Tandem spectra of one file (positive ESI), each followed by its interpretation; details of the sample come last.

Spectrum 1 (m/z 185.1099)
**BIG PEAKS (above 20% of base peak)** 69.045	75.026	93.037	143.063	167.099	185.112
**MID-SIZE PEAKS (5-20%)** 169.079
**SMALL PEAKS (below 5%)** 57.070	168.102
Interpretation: Precursor loses H2O to 167.099, C3H6 to 143.063. Low-mass fragments fit 69.045 C3H5N2+. No confident formula. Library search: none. Retention time: 714 s.

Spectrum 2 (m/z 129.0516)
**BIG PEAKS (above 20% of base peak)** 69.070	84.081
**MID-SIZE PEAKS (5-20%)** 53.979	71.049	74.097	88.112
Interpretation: No confident formula. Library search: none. Retention time: 719 s.

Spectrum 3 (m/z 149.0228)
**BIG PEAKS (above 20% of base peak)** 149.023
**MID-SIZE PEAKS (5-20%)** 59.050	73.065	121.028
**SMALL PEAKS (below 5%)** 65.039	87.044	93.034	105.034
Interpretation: Composition C8H5O3+; not identified further. Retention time: 719 s.

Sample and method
The study covers: Bacteria, Fungi
Acquired on: Q Exactive Plus
Study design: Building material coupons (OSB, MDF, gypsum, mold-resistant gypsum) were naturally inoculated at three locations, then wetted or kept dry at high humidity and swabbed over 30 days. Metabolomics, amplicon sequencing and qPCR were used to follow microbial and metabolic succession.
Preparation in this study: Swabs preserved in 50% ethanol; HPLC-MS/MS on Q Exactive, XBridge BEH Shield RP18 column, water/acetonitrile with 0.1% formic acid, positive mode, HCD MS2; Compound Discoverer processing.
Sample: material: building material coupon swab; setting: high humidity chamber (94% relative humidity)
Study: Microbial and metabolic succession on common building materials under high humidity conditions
Tags: metabolomics, built environment
MassIVE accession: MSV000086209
